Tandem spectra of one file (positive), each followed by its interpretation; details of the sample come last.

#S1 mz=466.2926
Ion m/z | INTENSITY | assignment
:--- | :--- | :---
81.0700 | 16 | C6H9+
83.0856 | 6 | C6H11+
93.0699 | 5 | C7H9+
95.0855 | 15 | C7H11+
97.1011 | 5 | C7H13+
109.1012 | 8 | C8H13+
112.9997 | 15 | CH6O4P+
121.1011 | 4 | C9H13+
123.1167 | 4 | C9H15+
169.0260 | 25 | C4H10O5P+
263.2365 | 4 | C18H31O+
337.2732 | 100 | C21H37O3+
338.2766 | 29 | 
Call: Tentatively CCCCCC=CCC=CCCCCCCCC(=O)OCC(O)COP(=O)(O)OC or a related isomer (C22H41O7P, [M+NH4]+). Confidence 0.52. Eluted at 5.3 min.
Chance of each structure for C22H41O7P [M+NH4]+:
  CCCCCC=CCC=CCCCCCCCC(=O)OCC(O)COP(=O)(O)OC, p=52%
  CCCCCC=CCC=CCCCCCCCC(=O)OC(CO)COP(=O)(O)OC (in silico), p=4%
  none of these, p=44%

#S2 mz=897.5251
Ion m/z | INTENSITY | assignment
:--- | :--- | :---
81.0700 | 13 | C6H9+
83.0856 | 6 | C6H11+
93.0699 | 4 | C7H9+
95.0855 | 13 | C7H11+
109.1012 | 7 | C8H13+
112.9998 | 14 | CH6O4P+
169.0260 | 26 | C4H10O5P+
263.2367 | 4 | C18H31O+
337.2733 | 100 | C21H37O3+
338.2766 | 24 | 
Call: C44H83O14P2+; most likely C22H41O7P as [2M+H]+. No structure assigned. This ion alone may not settle the call. Confidence 0.83. Eluted at 5.3 min.

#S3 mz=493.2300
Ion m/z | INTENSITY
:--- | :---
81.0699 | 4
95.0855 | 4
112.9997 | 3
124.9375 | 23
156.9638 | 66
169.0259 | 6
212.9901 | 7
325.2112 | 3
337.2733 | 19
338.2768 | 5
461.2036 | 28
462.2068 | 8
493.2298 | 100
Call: Neutral losses: CH4O to 461.2036. By mass alone: 95.0855 C7H11+, 81.0699 C6H9+. Eluted at 5.3 min.

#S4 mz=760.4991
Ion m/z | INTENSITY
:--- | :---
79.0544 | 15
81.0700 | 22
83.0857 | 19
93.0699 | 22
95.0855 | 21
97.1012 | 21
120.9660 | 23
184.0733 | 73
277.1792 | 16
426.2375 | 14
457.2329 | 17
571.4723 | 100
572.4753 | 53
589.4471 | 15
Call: By mass alone: 97.1012 C7H13+, 95.0855 C7H11+, 93.0699 C7H9+, 83.0857 C6H11+, 81.0700 C6H9+, 79.0544 C6H7+. Eluted at 5.3 min.

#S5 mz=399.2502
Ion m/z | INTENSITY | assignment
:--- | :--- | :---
83.0856 | 30 | C6H11+
95.0856 | 21 | C7H11+
98.9840 | 16 | H4O4P+
101.0960 | 38 | C6H13O+
119.0856 | 14 | C9H11+
123.0805 | 18 | C8H11O+
129.0560 | 12 | 
143.0123 | 17 | 
151.0755 | 51 | C9H11O2+
155.1067 | 34 | C9H15O2+
169.0859 | 48 | C9H13O3+
199.0729 | 100 | C6H16O5P+
201.1120 | 39 | C10H17O4+
299.1610 | 37 | C12H28O6P+
Call: [M+H]+ of C18H39O7P; best candidate, uncertain: Tri(butoxyethyl)phosphate, CCCCOCCOP(=O)(OCCOCCCC)OCCOCCCC. This scan alone may not settle the call. Confidence 0.67. Eluted at 5.3 min.
Chance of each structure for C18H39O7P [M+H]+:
  Tri(butoxyethyl)phosphate, CCCCOCCOP(=O)(OCCOCCCC)OCCOCCCC, p=67%
  tris(6-hydroxyhexyl) phosphate, O=P(OCCCCCCO)(OCCCCCCO)OCCCCCCO, p=11%
  tris[2-(2-methylpropoxy)ethyl] phosphate, CC(C)COCCOP(=O)(OCCOCC(C)C)OCCOCC(C)C, p=3%
  none of these, p=19%

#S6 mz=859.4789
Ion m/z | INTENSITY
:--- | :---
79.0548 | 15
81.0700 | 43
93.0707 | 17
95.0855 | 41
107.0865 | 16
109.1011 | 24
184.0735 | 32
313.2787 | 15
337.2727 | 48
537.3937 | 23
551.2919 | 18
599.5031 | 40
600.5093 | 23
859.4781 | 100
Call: By mass alone: 109.1011 C8H13+, 95.0855 C7H11+, 93.0707 C7H9+, 81.0700 C6H9+, 79.0548 C6H7+. Eluted at 5.3 min.

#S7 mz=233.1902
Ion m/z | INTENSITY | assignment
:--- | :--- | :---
110.0724 | 1 | 
124.0883 | 2 | 
177.1299 | 1 | 
179.1069 | 2 | 
217.1589 | 11 | C15H21O+
218.1621 | 2 | 
233.1900 | 100 | C16H25O+ (precursor)
Call: Ion formula probably C16H25O+. Confidence 0.52. Eluted at 5.3 min.
Chance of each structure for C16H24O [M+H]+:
  1-(3,5-ditert-butylphenyl)ethanone, CC(=O)c1cc(C(C)(C)C)cc(C(C)(C)C)c1, p=16%
  none of these, p=84%

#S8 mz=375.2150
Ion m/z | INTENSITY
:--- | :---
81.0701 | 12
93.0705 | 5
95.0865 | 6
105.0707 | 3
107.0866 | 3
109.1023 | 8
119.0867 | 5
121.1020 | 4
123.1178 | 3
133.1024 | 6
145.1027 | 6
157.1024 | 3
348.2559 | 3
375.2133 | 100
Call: C20H32NaO5+; most likely C20H32O5 as [M+Na]+. No structure assigned. Eluted at 5.3 min.

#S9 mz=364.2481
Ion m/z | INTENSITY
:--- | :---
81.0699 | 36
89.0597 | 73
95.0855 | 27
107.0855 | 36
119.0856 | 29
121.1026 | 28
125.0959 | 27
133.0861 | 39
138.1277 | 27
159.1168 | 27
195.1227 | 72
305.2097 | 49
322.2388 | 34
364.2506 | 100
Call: By mass alone: 159.1168 C12H15+, 138.1277 C9H16N+, 133.0861 C6H13O3+, 119.0856 C9H11+, 107.0855 C8H11+, 95.0855 C7H11+, 89.0597 C4H9O2+, 81.0699 C6H9+. Often a marker: 133.0861 (polyethylene glycol unit), 89.0597 (polyethylene glycol unit); isomers are possible. Eluted at 5.3 min.

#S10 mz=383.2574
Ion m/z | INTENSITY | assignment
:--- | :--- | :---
93.0699 | 11 | C7H9+
95.0855 | 11 | C7H11+
105.0700 | 11 | C8H9+
107.0856 | 10 | C8H11+
109.1012 | 100 | C8H13+
127.1117 | 10 | C8H15O+
145.1012 | 11 | C11H13+
156.0655 | 23 | 
157.1012 | 11 | C12H13+
165.0911 | 9 | C10H13O2+
212.1284 | 16 | 
221.1535 | 13 | C14H21O2+
236.1282 | 9 | 
254.1386 | 22 | 
Call: C25H35O3+; most likely C25H34O3 as [M+H]+. No structure assigned. Confidence 0.90. Eluted at 5.4 min.

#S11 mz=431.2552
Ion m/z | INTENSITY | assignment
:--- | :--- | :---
81.0701 | 8 | C6H9+
95.0855 | 6 | C7H11+
112.9998 | 60 | CH6O4P+
119.0855 | 14 | C9H11+
135.0821 | 5 | 
169.0261 | 100 | C4H10O5P+
170.0295 | 6 | 
263.2366 | 5 | C18H31O+
329.2089 | 5 | C14H34O6P+
Call: Ion formula probably C22H40O6P+. This ion alone may not settle the call. Confidence 0.65. Eluted at 5.4 min.

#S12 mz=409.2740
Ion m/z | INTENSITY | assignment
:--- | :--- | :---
81.0700 | 47 | C6H9+
93.0700 | 50 | C7H9+
95.0492 | 62 | C6H7O+
95.0855 | 45 | C7H11+
105.0700 | 100 | C8H9+
107.0855 | 36 | C8H11+
109.1012 | 42 | C8H13+
119.0856 | 73 | C9H11+
145.1012 | 67 | C11H13+
147.1169 | 59 | C11H15+
157.1012 | 41 | C12H13+
165.0911 | 58 | C10H13O2+
221.1573 | 85 | 
409.2692 | 35 | C27H37O3+ (precursor)
Call: C27H37O3+; most likely C27H36O3 as [M+H]+. No structure assigned. Confidence 0.81. Eluted at 5.4 min.
Chance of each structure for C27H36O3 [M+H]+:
  Apo-10'-violaxanthal, CC(C=CC=O)=CC=CC=C(C)C=CC=C(C)C=CC12OC1(C)CC(O)CC2(C)C, p=23%
  CC(C=CC=O)=CC=CC=C(C)C=CC=C(C)C1C=C2C(C)(C)CC(O)CC2(C)O1 (in silico), p=5%
  CC(=O)CCCC(C)(C)C(=O)C=CC(C)=CC=CC(C)=CC=CC=C(C)C=CC=O, p=3%
  none of these, p=69%

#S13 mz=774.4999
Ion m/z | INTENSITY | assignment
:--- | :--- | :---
81.0336 | 30 | C5H5O+
81.0700 | 22 | C6H9+
83.0856 | 17 | C6H11+
95.0855 | 25 | C7H11+
109.1012 | 17 | C8H13+
184.0733 | 18 | C9H12O4+•
193.1223 | 25 | C12H17O2+
261.2209 | 18 | C18H29O+
267.1588 | 100 | C15H23O4+
268.1621 | 16 | 
335.2578 | 75 | C21H35O3+
336.2611 | 19 | 
527.3730 | 36 | 
545.3837 | 25 | 
Call: C40H72NO13+; most likely C40H68O13 as [M+NH4]+. No structure assigned. This ion alone may not settle the call. Confidence 0.72. Eluted at 5.4 min.

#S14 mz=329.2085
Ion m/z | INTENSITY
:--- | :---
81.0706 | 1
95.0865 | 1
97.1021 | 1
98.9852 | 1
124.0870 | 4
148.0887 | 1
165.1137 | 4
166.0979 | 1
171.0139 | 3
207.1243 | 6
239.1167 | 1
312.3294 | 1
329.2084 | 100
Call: Ion formula C19H30NaO3+; adduct and structure open. This ion alone may not settle the call. Eluted at 5.4 min.

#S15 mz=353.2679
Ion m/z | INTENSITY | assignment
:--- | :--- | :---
81.0700 | 78 | C6H9+
93.0699 | 35 | C7H9+
95.0856 | 76 | C7H11+
107.0855 | 37 | C8H11+
109.1012 | 45 | C8H13+
121.1012 | 40 | C9H13+
123.1168 | 27 | C9H15+
133.1011 | 26 | C10H13+
135.1167 | 38 | C10H15+
149.1327 | 31 | C11H17+
173.1326 | 24 | C13H17+
243.2107 | 37 | C18H27+
261.2209 | 100 | C18H29O+
353.2686 | 39 | C21H37O4+ (precursor)
Call: A weak lead: MG 18:3, C21H36O4, [M+H]+. Confidence 0.56. Eluted at 5.4 min.

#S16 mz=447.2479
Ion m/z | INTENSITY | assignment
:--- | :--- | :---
81.0700 | 14 | C6H9+
83.0857 | 8 | C6H11+
85.1013 | 10 | C6H13+
95.0855 | 19 | C7H11+
97.1012 | 6 | C7H13+
109.1012 | 10 | C8H13+
112.9997 | 12 | 
123.1168 | 5 | C9H15+
134.9817 | 100 | CH5NaO4P+
169.0261 | 18 | 
313.2729 | 53 | C19H37O3+
314.2764 | 15 | 
337.2733 | 32 | 
447.2479 | 30 | C20H41NaO7P+ (precursor)
Call: Tentatively CCCCCCCCCCCCCCCC(=O)OCC(O)COP(=O)(O)OC or a related isomer (C20H41O7P, [M+Na]+). Class: Glycerophospholipids. Confidence 0.52. Eluted at 5.4 min.
Chance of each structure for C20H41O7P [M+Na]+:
  CCCCCCCCCCCCCCCC(=O)OCC(O)COP(=O)(O)OC, p=41%
  CCCCCCCCCCCCCCCC(=O)OC(CO)COP(=O)(O)OC (in silico), p=3%
  none of these, p=56%

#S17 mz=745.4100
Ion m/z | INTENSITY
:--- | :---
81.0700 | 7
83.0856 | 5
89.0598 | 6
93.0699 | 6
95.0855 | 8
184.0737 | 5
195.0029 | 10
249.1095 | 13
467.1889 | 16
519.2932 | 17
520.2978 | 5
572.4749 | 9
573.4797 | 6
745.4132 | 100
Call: By mass alone: 95.0855 C7H11+, 93.0699 C7H9+, 89.0598 C4H9O2+, 83.0856 C6H11+, 81.0700 C6H9+. Often a marker: 89.0598 (polyethylene glycol unit); isomers are possible. Eluted at 5.4 min.

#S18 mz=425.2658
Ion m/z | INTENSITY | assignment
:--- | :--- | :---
81.0700 | 11 | C6H9+
83.0856 | 8 | C6H11+
85.1013 | 13 | C6H13+
89.0597 | 5 | C4H9O2+
95.0855 | 17 | C7H11+
97.1012 | 5 | C7H13+
109.1012 | 10 | C8H13+
112.9998 | 34 | CH6O4P+
123.1167 | 4 | C9H15+
169.0261 | 59 | C4H10O5P+
257.2477 | 4 | C16H33O2+
313.2730 | 100 | C19H37O3+
314.2763 | 26 | 
Call: Tentatively CCCCCCCCCCCCCCCC(=O)OCC(O)COP(=O)(O)OC or a related isomer (C20H41O7P, [M+H]+). Confidence 0.61. Eluted at 5.4 min.
Chance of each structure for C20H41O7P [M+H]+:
  CCCCCCCCCCCCCCCC(=O)OCC(O)COP(=O)(O)OC, p=61%
  CCCCCCCCCCCCCCCC(=O)OC(CO)COP(=O)(O)OC (in silico), p=5%
  none of these, p=34%

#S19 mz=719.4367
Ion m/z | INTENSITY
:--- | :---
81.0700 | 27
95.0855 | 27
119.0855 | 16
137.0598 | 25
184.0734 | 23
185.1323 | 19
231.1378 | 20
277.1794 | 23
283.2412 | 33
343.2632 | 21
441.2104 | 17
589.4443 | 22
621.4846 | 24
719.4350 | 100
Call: Tentative formulas, best first: C40H63O11+ (score 0.55, explains 86%). Top candidate: [M+H]+ of C40H62O11. Under C40H63O11+: fragment formulas: 589.4443 C36H61O6+, 441.2104 C22H33O9+, 343.2632 C23H35O2+, 283.2412 C21H31+, 277.1794 C17H25O3+, 231.1378 C15H19O2+, 185.1323 C14H17+, 137.0598 C8H9O2+, 119.0855 C9H11+, 95.0855 C7H11+, 81.0700 C6H9+. Eluted at 5.5 min.

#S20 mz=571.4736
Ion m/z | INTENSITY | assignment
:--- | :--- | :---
79.0544 | 60 | C6H7+
81.0700 | 86 | C6H9+
83.0856 | 76 | C6H11+
89.0597 | 42 | 
93.0699 | 80 | C7H9+
95.0855 | 81 | C7H11+
97.1012 | 63 | C7H13+
107.0855 | 48 | C8H11+
109.1012 | 44 | C8H13+
119.0855 | 32 | C9H11+
121.1012 | 61 | C9H13+
135.1169 | 33 | C10H15+
308.1486 | 42 | 
571.4736 | 100 | C37H63O4+ (precursor)
Call: Ion formula probably C37H63O4+. Eluted at 5.5 min.

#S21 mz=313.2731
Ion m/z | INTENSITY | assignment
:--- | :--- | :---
81.0701 | 15 | C6H9+
83.0856 | 11 | C6H11+
85.1013 | 23 | C6H13+
89.0598 | 3 | 
95.0856 | 25 | C7H11+
97.1013 | 7 | C7H13+
103.0755 | 3 | C5H11O2+
109.1013 | 14 | C8H13+
123.1170 | 6 | C9H15+
137.1342 | 3 | 
172.2079 | 2 | 
239.2367 | 3 | C16H31O+
257.2473 | 5 | C16H33O2+
313.2729 | 100 | C19H37O3+ (precursor)
Call: Likely the lipid MG 16:0 (C19H38O4, [M+H-H2O]+). Confidence 0.71. Eluted at 5.5 min.

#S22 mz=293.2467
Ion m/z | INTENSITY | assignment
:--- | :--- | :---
81.0700 | 99 | C6H9+
93.0699 | 14 | C7H9+
95.0855 | 100 | C7H11+
107.0856 | 13 | C8H11+
109.1012 | 49 | C8H13+
121.1011 | 17 | C9H13+
123.1168 | 28 | C9H15+
135.1167 | 14 | C10H15+
137.1324 | 15 | C10H17+
173.1324 | 12 | 
243.2107 | 11 | C18H27+
261.2210 | 10 | C18H29O+
275.2003 | 10 | 
293.2466 | 19 | C19H33O2+ (precursor)
Call: A weak lead: FA 18:3 methyl ester, C19H32O2, [M+H]+. Confidence 0.54. Eluted at 5.5 min.

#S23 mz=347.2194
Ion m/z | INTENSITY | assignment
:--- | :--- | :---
81.0700 | 5 | C6H9+
93.0700 | 4 | C7H9+
95.0856 | 5 | C7H11+
105.0699 | 4 | C8H9+
109.1014 | 5 | C8H13+
115.0389 | 4 | C5H7O3+
119.0856 | 6 | C9H11+
121.1012 | 7 | C9H13+
145.1013 | 4 | C11H13+
174.1303 | 4 | 
316.2261 | 6 | 
329.2083 | 59 | C19H30NaO3+
330.2121 | 14 | 
347.2190 | 100 | C19H32NaO4+ (precursor)
Call: C19H32NaO4+; most likely C19H32O4 as [M+Na]+. No structure assigned. Confidence 0.89. Eluted at 5.5 min.

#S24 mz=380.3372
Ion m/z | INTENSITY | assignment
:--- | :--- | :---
81.0700 | 8 | C6H9+
85.1014 | 15 | C6H13+
89.0598 | 100 | 
95.0865 | 8 | C7H11+
105.0700 | 8 | C8H9+
107.0702 | 9 | C4H11O3+
109.1012 | 8 | C8H13+
133.0859 | 39 | 
177.1121 | 8 | 
195.1228 | 34 | C8H19O5+
288.2686 | 7 | 
349.2736 | 14 | 
363.3134 | 28 | 
364.3180 | 9 | 
Call: [M+NH4]+ of C20H42O5; probably 3,6,9,12-Tetraoxatetracosan-1-ol, CCCCCCCCCCCCOCCOCCOCCOCCO or a near isomer. Class: Organooxygen compounds. Confidence 0.78. Eluted at 5.5 min.
Chance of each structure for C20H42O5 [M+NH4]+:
  3,6,9,12-Tetraoxatetracosan-1-ol, CCCCCCCCCCCCOCCOCCOCCOCCO, p=78%
  2-[2-[2-[2-(3-methylundecoxy)ethoxy]ethoxy]ethoxy]ethanol, CCCCCCCCC(C)CCOCCOCCOCCOCCO, p=6%
  none of these, p=16%

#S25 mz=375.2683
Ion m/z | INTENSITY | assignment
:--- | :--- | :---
81.0700 | 59 | C6H9+
93.0699 | 89 | C7H9+
95.0491 | 43 | C6H7O+
95.0855 | 56 | C7H11+
105.0699 | 88 | C8H9+
107.0855 | 59 | C8H11+
119.0855 | 100 | C9H11+
121.1012 | 95 | C9H13+
131.0855 | 56 | C10H11+
133.1012 | 59 | C10H13+
143.0856 | 75 | C11H11+
145.1012 | 85 | C11H13+
157.1013 | 57 | C12H13+
159.1170 | 43 | C12H15+
Call: Ion formula probably C27H35O+. Confidence 0.74. Eluted at 5.5 min.
Chance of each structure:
  3-hydroxy-10'-apo-alpha-carotenal, CC(C=CC=O)=CC=CC=C(C)C=CC=C(C)C=CC1C(C)=CC(O)CC1(C)C as [M+H-H2O]+, p=13%
  CC(C=CC=O)=CC=CC=C(C)C=CC=C(C)C=CC1C(C)=CC=CC1(C)C as [M+H]+ (in silico), p=9%
  none of these, p=78%

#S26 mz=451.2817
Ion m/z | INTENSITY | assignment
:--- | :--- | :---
81.0700 | 15 | C6H9+
83.0857 | 16 | C6H11+
95.0855 | 18 | C7H11+
97.1012 | 10 | C7H13+
109.1012 | 15 | C8H13+
112.9998 | 27 | CH6O4P+
121.1012 | 13 | C9H13+
135.1168 | 10 | C10H15+
169.0260 | 44 | C4H10O5P+
236.1644 | 12 | 
263.1750 | 18 | 
281.1855 | 16 | 
339.2895 | 100 | C21H39O3+
340.2928 | 29 | 
Call: Tentatively CCCCCCCCC=CCCCCCCCC(=O)OCC(O)COP(=O)(O)OC or a related isomer (C22H43O7P, [M+H]+). Confidence 0.61. Eluted at 5.5 min.
Chance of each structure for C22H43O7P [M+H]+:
  CCCCCCCCC=CCCCCCCCC(=O)OCC(O)COP(=O)(O)OC, p=61%
  CCCCCCCCC=CCCCCCCCC(=O)OC(CO)COP(=O)(O)OC, p=8%
  none of these, p=31%

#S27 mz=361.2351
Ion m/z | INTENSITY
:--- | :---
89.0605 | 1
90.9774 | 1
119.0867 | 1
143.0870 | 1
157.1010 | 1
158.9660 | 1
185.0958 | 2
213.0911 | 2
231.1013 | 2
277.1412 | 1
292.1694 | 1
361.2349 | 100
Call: C20H34NaO4+; most likely C20H34O4 as [M+Na]+. No structure assigned. Eluted at 5.5 min.

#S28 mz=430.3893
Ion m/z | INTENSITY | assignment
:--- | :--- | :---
86.0601 | 8 | C4H8NO+
87.0805 | 75 | C5H11O+
88.0757 | 32 | C4H10NO+
112.9998 | 10 | 
119.0855 | 16 | C9H11+
142.1227 | 20 | C8H16NO+
169.0259 | 15 | 
174.1488 | 20 | C9H20NO2+
282.2787 | 9 | C18H36NO+
300.2888 | 11 | C18H38NO2+
326.3051 | 10 | C20H40NO2+
344.3159 | 10 | C20H42NO3+
398.3625 | 20 | C24H48NO3+
430.3888 | 100 | C25H52NO4+ (precursor)
Call: Ion formula probably C25H52NO4+. Confidence 0.59. Eluted at 5.5 min.

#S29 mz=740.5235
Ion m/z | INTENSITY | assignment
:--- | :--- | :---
79.0544 | 4 | C6H7+
81.0700 | 19 | C6H9+
83.0856 | 5 | C6H11+
93.0699 | 7 | C7H9+
95.0855 | 17 | C7H11+
109.1012 | 8 | C8H13+
123.1167 | 5 | C9H15+
306.2784 | 100 | C20H36NO+
307.2817 | 25 | 
337.2733 | 30 | C21H37O3+
338.2767 | 9 | 
599.5031 | 21 | C39H67O4+
600.5064 | 12 | 
629.4386 | 5 | 
Call: C41H75NO8P+; most likely C41H74NO8P as [M+H]+. No structure assigned. Class: Glycerophospholipids. Confidence 0.98. Eluted at 5.5 min.
Chance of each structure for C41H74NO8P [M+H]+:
  LNAPE 18:2/N-18:2, CCCCCC=CCC=CCCCCCCCC(=O)NCCOP(=O)(O)OCC(O)COC(=O)CCCCCCCC=CCC=CCCCCC, p=30%
  none of these, p=70%

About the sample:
Source: Zea mays with Bacillus subtilis
Acquired on: Q-Exactive
Preparation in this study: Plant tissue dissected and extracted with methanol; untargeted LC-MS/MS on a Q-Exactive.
Extract: methanol
Material: corn plant tissue
Treatment: Bacillus subtilis inoculation
Data set: Corn-Bacillus Interaction V
